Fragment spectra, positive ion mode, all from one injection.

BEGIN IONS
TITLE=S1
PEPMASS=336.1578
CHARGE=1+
56.0501 27
81.0702 27
123.1170 104 C9H15+
124.1122 268 C8H14N+
136.0525 999 C5H11ClNO+
162.0679 39
242.1388 63 C12H20NO4+ (C3H7ClO lost)
336.1575 193 C15H27ClNO5+ (precursor)
END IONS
Best ion formula, uncertain: C15H27ClNO5+. RT = 662 s.
Possible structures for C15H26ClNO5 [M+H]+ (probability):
- CC1(C)CC(OC(=O)CCC(=O)O)CC(C)(C)N1OCCCl (in silico), p=0.15
- none of these, p=0.85

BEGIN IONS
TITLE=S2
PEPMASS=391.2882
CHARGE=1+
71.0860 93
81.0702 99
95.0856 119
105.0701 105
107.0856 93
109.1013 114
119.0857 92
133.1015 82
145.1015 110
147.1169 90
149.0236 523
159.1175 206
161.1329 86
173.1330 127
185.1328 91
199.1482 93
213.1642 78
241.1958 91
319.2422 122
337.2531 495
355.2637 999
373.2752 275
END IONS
Low-mass fragments fit 173.1330 C13H17+, 161.1329 C12H17+, 159.1175 C12H15+, 147.1169 C11H15+, 145.1015 C11H13+, 133.1015 C10H13+, 119.0857 C9H11+, 109.1013 C8H13+, 107.0856 C8H11+, 105.0701 C8H9+, 95.0856 C7H11+, 81.0702 C6H9+, 71.0860 C5H11+. No confident formula. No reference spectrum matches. RT = 662 s

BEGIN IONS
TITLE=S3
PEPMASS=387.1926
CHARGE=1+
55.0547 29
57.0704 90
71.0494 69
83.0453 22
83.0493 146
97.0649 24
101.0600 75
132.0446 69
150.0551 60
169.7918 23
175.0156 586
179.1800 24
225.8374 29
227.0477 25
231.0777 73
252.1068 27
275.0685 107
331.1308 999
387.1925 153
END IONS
Best ion formula, uncertain: C21H27N2O5+. RT = 666 s

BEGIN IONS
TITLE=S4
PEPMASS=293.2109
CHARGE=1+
57.0705 275 C4H9+
67.0547 410 C5H7+
69.0703 221 C5H9+
71.0858 257 C5H11+
79.0545 205 C6H7+
81.0701 535 C6H9+
83.0858 392 C6H11+
93.0700 313 C7H9+
95.0857 353 C7H11+ (C11H18O3 lost)
97.1013 298 C7H13+ (C11H16O3 lost)
99.0807 233 C6H11O+ (C12H18O2 lost)
107.0857 393 C8H11+ (C10H18O3 lost)
109.1012 487 C8H13+ (C10H16O3 lost)
121.1013 305 C9H13+ (C9H16O3 lost)
125.0958 301 C8H13O+ (C10H16O2 lost)
133.1013 239 C10H13+ (C8H16O3 lost)
135.1168 267 C10H15+ (C8H14O3 lost)
151.1116 294 C10H15O+ (C8H14O2 lost)
165.1277 205 C11H17O+ (C7H12O2 lost)
189.1127 222
259.2072 274
277.2163 999
END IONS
The ion is C18H29O3+. RT = 666 s

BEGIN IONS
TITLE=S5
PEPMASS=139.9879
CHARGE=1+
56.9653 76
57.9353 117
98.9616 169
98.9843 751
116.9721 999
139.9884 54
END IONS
Reads as inorganic or metal-containing ion. RT = 667 s

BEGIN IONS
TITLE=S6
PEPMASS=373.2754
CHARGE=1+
81.0701 86 C6H9+
93.0702 52 C7H9+
95.0856 105 C7H11+
105.0701 55 C8H9+
107.0859 50 C8H11+
108.0316 36
109.1016 42 C8H13+
119.0857 38 C9H11+
121.1017 55 C9H13+
133.1012 71 C10H13+
135.1168 59 C10H15+
145.1012 39 C11H13+
147.1172 69 C11H15+
159.1173 156 C12H15+
175.1119 52 C12H15O+ (C12H22O2 lost)
177.1278 65 C12H17O+ (C12H20O2 lost)
213.1644 45 C16H21+ (C8H16O3 lost)
227.1396 105
227.1795 38 C17H23+ (C7H14O3 lost)
283.9573 36
355.2639 137 C24H35O2+ (H2O lost)
373.2745 999 C24H37O3+ (precursor)
END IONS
Best ion formula, uncertain: C24H37O3+. Class: Steroids and steroid derivatives. RT = 668 s.
Possible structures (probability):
- CC(CCC(=O)O)C1CCC2C3CC(=O)C4CC(O)CCC4(C)C3CCC12C as [M+H-H2O]+, p=0.30
- 3beta,7beta-Dihydroxychol-5-en-24-oic Acid, CC(CCC(=O)O)C1CCC2C3C(O)C=C4CC(O)CCC4(C)C3CCC12C as [M+H-H2O]+, p=0.05
- CC(CCC(=O)O)C1CCC2C3CCC4CCC(=O)CC4(C)C3=CCC12C as [M+H]+, p=0.04
- none of these, p=0.61

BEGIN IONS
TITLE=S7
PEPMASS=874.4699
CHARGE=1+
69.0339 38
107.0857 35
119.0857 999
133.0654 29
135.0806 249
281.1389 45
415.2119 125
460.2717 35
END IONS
Low-mass fragments fit 135.0806 C9H11O+, 119.0857 C9H11+. No confident formula. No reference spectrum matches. RT = 674 s

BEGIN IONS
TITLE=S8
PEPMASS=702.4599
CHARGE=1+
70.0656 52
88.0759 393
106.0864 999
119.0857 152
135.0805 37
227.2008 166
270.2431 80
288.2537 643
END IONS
Low-mass fragments fit 119.0857 C9H11+, 106.0864 C4H12NO2+, 88.0759 C4H10NO+, 70.0656 C4H8N+. Tentative formulas, best first: C40H64NO9+ (100% of fragment height). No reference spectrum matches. RT = 674 s

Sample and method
Organism: Bacteroides thetaiotaomicron
Mass spectrometer: Q Exactive
Study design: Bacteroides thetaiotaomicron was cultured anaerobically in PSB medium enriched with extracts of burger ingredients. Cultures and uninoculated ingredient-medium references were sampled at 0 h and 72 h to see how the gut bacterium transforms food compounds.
Sample: medium: PSB; time: 0 h; treatment: Fries extract; extract: C18 SPE, methanol-water (1:1); method: C18 reverse phase, positive mode, Q Exactive; strain: VPI-5482
Title: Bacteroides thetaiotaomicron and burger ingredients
